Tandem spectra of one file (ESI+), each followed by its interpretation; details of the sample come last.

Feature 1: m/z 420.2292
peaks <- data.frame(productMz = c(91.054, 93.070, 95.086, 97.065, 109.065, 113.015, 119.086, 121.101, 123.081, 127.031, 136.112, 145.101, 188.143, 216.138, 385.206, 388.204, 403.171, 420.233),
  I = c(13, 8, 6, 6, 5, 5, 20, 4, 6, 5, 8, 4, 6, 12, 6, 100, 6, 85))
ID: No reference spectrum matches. Formula: undetermined. Small ions: 136.112 C9H14N+, 119.086 C9H11+, 97.065 C6H9O+, 95.086 C7H11+, 93.070 C7H9+, 91.054 C7H7+. tR 442 s.

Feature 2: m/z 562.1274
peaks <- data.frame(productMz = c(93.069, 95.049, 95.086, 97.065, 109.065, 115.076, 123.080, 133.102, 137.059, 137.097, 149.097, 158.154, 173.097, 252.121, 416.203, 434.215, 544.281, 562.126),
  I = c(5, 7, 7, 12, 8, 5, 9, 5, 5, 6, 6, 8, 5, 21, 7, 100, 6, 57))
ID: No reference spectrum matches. Formula: undetermined. Small ions: 158.154 C9H20NO+, 149.097 C10H13O+, 133.102 C10H13+, 115.076 C6H11O2+, 109.065 C7H9O+, 97.065 C6H9O+, 95.086 C7H11+, 95.049 C6H7O+. tR 487 s.

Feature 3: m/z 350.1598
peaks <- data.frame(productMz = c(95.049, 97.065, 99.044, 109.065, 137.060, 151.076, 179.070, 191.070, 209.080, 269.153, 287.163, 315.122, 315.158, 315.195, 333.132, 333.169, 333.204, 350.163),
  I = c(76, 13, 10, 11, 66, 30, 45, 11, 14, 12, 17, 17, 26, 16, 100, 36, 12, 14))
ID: Ion C18H24NO6+, likely [M+NH4]+ of C18H20O6; structure open. tR 489 s.
Assigned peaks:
  95.049 C6H7O+
  97.065 C6H9O+
  99.044 C5H7O2+
  109.065 C7H9O+
  137.060 C8H9O2+
  151.076 C9H11O2+
  179.070 C10H11O3+
  191.070 C11H11O3+
  209.080 C11H13O4+
  315.122 C18H19O5+ (H2O + NH3 lost)
  350.163 C18H24NO6+ (precursor)

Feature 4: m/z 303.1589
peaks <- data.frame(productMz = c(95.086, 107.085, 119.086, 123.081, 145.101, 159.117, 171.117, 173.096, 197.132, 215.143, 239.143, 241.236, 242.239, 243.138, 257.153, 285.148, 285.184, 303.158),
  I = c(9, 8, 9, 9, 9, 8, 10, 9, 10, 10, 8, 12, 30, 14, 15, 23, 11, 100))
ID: The ion is C18H23O4+. tR 524 s.
Assigned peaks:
  95.086 C7H11+
  107.085 C8H11+
  119.086 C9H11+
  145.101 C11H13+
  159.117 C12H15+
  171.117 C13H15+
  173.096 C12H13O+
  197.132 C15H17+
  215.143 C15H19O+ (C3H4O3 lost)
  239.143 C17H19O+ (CH2O2 + H2O lost)
  243.138 C16H19O2+ (C2H4O2 lost)
  257.153 C17H21O2+ (CH2O2 lost)
  285.148 C18H21O3+ (H2O lost)
  303.158 C18H23O4+ (precursor)

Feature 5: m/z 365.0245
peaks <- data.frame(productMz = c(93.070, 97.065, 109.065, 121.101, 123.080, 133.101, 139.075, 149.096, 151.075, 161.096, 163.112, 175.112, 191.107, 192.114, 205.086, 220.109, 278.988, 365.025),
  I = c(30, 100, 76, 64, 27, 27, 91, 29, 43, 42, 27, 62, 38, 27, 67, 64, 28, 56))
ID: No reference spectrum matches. Tentative formulas, best first: C14H14BrN4O3+ (71% of fragment height); C17H14ClO5S+ (71% of fragment height). Small ions: 163.112 C11H15O+, 149.096 C10H13O+, 139.075 C8H11O2+, 133.101 C10H13+, 121.101 C9H13+, 109.065 C7H9O+, 97.065 C6H9O+, 93.070 C7H9+. tR 549 s.

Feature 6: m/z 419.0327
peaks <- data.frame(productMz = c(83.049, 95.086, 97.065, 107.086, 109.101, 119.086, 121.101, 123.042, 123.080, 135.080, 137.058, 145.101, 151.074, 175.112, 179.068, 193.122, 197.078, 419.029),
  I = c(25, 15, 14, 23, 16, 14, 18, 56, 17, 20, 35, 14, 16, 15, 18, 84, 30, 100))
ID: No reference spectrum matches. Formula: undetermined. Small ions: 145.101 C11H13+, 135.080 C9H11O+, 121.101 C9H13+, 119.086 C9H11+, 109.101 C8H13+, 107.086 C8H11+, 97.065 C6H9O+, 95.086 C7H11+, 83.049 C5H7O+. tR 549 s.

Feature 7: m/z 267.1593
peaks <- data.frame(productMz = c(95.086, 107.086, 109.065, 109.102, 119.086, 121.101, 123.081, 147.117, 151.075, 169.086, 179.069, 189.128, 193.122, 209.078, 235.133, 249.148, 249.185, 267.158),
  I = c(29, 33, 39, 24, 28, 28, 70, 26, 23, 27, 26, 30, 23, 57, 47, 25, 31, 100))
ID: Ion C15H23O4+, likely [M+H]+ of C15H22O4; structure open. tR 553 s.
Assigned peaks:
  95.086 C7H11+
  107.086 C8H11+
  109.065 C7H9O+
  109.102 C8H13+
  119.086 C9H11+
  121.101 C9H13+
  147.117 C11H15+
  151.075 C9H11O2+
  169.086 C9H13O3+ (C6H10O lost)
  189.128 C13H17O+ (C2H6O3 lost)
  193.122 C12H17O2+ (C3H6O2 lost)
  235.133 C14H19O3+ (CH4O lost)
  249.148 C15H21O3+ (H2O lost)
  267.158 C15H23O4+ (precursor)

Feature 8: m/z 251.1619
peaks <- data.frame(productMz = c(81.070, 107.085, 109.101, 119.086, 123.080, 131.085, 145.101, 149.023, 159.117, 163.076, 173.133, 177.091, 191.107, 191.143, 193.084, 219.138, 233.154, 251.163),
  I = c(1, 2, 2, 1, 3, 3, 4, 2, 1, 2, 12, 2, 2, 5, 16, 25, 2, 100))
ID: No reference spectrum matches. Formula: undetermined. Small ions: 109.101 C8H13+, 81.070 C6H9+. tR 576 s.

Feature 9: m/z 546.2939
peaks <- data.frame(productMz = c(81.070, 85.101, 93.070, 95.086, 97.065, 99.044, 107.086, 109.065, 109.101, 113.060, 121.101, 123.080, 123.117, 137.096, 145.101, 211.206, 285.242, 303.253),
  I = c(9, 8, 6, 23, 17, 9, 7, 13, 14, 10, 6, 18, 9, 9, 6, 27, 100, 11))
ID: Ion C23H48NO11S+, likely [M+NH4]+ of C23H44O11S; structure open. Likely class: Glycerolipids. tR 585 s.
Assigned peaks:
  81.070 C6H9+
  85.101 C6H13+
  93.070 C7H9+
  95.086 C7H11+
  97.065 C6H9O+
  99.044 C5H7O2+
  107.086 C8H11+
  109.065 C7H9O+
  109.101 C8H13+
  113.060 C6H9O2+
  121.101 C9H13+
  123.117 C9H15+
  137.096 C9H13O+
  145.101 C11H13+
  211.206 C14H27O+
  285.242 C17H33O3+
  303.253 C17H35O4+

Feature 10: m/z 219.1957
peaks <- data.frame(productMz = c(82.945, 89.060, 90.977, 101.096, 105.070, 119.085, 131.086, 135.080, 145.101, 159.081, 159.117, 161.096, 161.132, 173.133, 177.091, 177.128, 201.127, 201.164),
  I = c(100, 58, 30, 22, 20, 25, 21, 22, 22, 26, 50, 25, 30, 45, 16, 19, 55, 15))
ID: Ion C12H27O3+, likely [M+H]+ of C12H26O3; structure open. Much of the strong signal is not assigned to this ion. tR 598 s.

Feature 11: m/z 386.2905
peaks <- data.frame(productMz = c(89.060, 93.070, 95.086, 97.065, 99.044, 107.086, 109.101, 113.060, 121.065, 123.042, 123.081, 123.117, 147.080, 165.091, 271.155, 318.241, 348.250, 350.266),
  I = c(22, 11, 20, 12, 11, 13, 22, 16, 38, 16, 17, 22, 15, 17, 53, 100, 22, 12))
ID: Best ion formula, uncertain: C21H40NO5+. tR 618 s.
Assigned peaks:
  93.070 C7H9+
  95.086 C7H11+
  97.065 C6H9O+
  99.044 C5H7O2+
  107.086 C8H11+
  109.101 C8H13+
  113.060 C6H9O2+
  121.065 C8H9O+
  123.117 C9H15+
  147.080 C10H11O+
  165.091 C10H13O2+
  271.155 C14H23O5+

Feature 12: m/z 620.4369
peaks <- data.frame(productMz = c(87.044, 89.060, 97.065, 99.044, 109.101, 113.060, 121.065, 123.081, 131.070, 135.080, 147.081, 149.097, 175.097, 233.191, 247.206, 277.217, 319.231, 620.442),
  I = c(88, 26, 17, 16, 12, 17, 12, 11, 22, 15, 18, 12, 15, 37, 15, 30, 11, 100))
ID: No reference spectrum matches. Tentative formulas, best first: C32H62NO10+ (85% of fragment height). Under C32H62NO10+: peaks explained: 277.217 C18H29O2+, 247.206 C17H27O+, 233.191 C16H25O+, 175.097 C8H15O4+, 149.097 C10H13O+, 147.081 C10H11O+, 135.080 C9H11O+, 131.070 C6H11O3+, 121.065 C8H9O+, 113.060 C6H9O2+, 109.101 C8H13+, 99.044 C5H7O2+, 97.065 C6H9O+, 89.060 C4H9O2+, 87.044 C4H7O2+. tR 645 s.

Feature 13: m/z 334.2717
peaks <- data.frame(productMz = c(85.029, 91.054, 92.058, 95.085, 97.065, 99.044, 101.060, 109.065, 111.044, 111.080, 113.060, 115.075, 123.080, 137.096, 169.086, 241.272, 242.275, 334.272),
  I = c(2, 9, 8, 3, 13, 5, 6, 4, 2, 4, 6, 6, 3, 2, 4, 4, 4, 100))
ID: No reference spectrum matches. Formula: undetermined. Small ions: 115.075 C6H11O2+, 113.060 C6H9O2+, 111.080 C7H11O+, 111.044 C6H7O2+, 109.065 C7H9O+, 101.060 C5H9O2+, 99.044 C5H7O2+, 97.065 C6H9O+, 95.085 C7H11+, 91.054 C7H7+, 85.029 C4H5O2+. Possible markers: 91.054 (benzyl or tropylium). tR 652 s.

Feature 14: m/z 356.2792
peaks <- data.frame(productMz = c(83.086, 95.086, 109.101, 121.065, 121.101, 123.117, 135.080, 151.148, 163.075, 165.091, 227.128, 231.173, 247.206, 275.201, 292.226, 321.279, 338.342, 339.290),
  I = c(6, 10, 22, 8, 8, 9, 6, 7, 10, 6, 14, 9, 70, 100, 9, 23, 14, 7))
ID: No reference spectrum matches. Tentative formulas, best first: C20H38NO4+ (77% of fragment height). Under C20H38NO4+: fragment formulas: 275.201 C18H27O2+, 247.206 C17H27O+, 227.128 C12H19O4+, 165.091 C10H13O2+, 163.075 C10H11O2+, 151.148 C11H19+, 135.080 C9H11O+, 123.117 C9H15+, 121.101 C9H13+, 121.065 C8H9O+, 109.101 C8H13+, 95.086 C7H11+, 83.086 C6H11+. tR 658 s.

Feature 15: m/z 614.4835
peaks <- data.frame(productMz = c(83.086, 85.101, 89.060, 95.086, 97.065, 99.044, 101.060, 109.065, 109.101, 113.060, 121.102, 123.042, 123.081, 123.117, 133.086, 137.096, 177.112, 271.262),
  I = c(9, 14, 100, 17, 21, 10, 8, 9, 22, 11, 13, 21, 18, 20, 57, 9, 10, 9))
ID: Best ion formula, uncertain: C31H68NO10+. tR 666 s.
Candidates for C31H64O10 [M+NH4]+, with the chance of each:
  CCCCCCCCCCCCCOCCOCCOCCOCCOCCOCCOCCOCCOCCO 0.15
  none of these 0.85
Assigned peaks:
  83.086 C6H11+
  85.101 C6H13+
  89.060 C4H9O2+
  95.086 C7H11+
  97.065 C6H9O+
  99.044 C5H7O2+
  101.060 C5H9O2+
  109.065 C7H9O+
  109.101 C8H13+
  113.060 C6H9O2+
  121.102 C9H13+
  123.117 C9H15+
  133.086 C6H13O3+
  137.096 C9H13O+
  177.112 C8H17O4+

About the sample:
Source given for the study: environmental samples
Instrument: Q Exactive
Sample metadata: time: initial; extract: PPL solid-phase extraction, methanol eluate; setting: dark incubation experiment; material: seawater dissolved organic matter extract
Project: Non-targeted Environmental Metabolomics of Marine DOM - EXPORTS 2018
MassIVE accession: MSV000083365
